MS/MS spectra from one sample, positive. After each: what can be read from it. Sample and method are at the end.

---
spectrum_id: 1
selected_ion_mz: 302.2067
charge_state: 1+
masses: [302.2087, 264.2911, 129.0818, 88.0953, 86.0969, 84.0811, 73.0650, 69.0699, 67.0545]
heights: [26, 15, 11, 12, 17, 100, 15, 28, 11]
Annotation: Tentative formulas, best first: C14H28N3O4+, score 0.86. If right, neutral C14H27N3O4, [M+H]+. Under C14H28N3O4+: peaks explained: 86.0969 C5H12N+, 84.0811 C5H10N+, 73.0650 C4H9O+, 69.0699 C5H9+, 67.0545 C5H7+. Eluted at 12.6 min. Collision energy 53.

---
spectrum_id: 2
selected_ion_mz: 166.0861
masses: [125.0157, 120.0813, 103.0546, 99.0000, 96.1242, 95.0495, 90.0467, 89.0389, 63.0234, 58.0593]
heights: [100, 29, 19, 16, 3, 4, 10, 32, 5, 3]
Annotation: The ion is C9H12NO2+. Much of the strong signal is not assigned to this ion. The spectrum may be mixed. Eluted at 12.6 min. Collision energy 53.

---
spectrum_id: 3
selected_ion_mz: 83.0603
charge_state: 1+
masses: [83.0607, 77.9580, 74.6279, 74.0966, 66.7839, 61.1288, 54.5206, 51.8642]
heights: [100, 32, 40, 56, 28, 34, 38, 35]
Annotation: The ion is C4H7N2+. A better scan would help confirm this. Much of the strong signal is not assigned to this ion. Eluted at 12.6 min. Collision energy 53.

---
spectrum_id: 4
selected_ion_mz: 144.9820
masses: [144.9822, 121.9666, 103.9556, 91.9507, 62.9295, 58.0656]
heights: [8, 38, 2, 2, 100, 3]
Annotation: Reads as inorganic or metal-containing ion. Eluted at 12.6 min. Collision energy 53.

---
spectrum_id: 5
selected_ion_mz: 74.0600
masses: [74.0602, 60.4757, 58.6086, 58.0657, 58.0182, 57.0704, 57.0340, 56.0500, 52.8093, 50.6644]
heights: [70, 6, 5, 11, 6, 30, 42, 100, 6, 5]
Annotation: Tentatively Aminoacetone, CC(=O)CN (C3H7NO, [M+H]+). The spectrum may be mixed. Eluted at 12.6 min. Collision energy 53.
Peak formulas, by exact mass: 56.0500 C3H6N+; 57.0340 C3H5O+; 74.0602 C3H8NO+ precursor
Ranked candidates for C3H7NO [M+H]+: Aminoacetone, CC(=O)CN (51%); something else (49%)

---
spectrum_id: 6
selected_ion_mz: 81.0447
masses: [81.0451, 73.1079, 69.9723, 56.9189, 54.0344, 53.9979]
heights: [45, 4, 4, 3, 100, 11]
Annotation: Tentative composition C4H5N2+. Eluted at 12.7 min. Collision energy 53.
Peak formulas, by exact mass: 54.0344 C3H4N+; 81.0451 C4H5N2+ precursor
Ranked candidates for C4H4N2 [M+H]+: Pyrimidine, c1cncnc1 (14%); Pyrazine, c1cnccn1 (8%); something else (78%)

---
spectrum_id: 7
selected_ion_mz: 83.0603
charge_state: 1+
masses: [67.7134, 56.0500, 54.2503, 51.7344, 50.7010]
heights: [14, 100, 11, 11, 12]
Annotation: Likely formula C4H6N2 ([M+H]+, ion C4H7N2+). A better scan would help confirm this. Eluted at 12.7 min. Collision energy 53.
Peak formulas, by exact mass: 56.0500 C3H6N+
Ranked candidates for C4H6N2 [M+H]+: Fomepizole, Cc1cn[nH]c1 (33%); 1-Methylimidazole, Cn1ccnc1 (11%); 4-methylimidazole, Cc1cnc[nH]1 (4%); something else (52%)

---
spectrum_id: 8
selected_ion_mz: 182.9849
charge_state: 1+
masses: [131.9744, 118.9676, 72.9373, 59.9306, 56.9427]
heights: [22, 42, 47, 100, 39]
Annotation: Reads as inorganic or metal-containing ion. Eluted at 12.7 min. Collision energy 53.

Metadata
Organism or sample type: Rattus norvegicus
Mass spectrometer: Thermo Q Exactive Orbitrap
Preparation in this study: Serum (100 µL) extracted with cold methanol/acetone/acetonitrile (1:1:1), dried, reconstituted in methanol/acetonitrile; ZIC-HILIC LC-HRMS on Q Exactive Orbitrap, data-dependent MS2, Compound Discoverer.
Run details: material: serum; health: chronic social isolation (depression model); treatment: fluoxetine; time: 3 weeks treatment; dose: 15 mg/kg/day
Project: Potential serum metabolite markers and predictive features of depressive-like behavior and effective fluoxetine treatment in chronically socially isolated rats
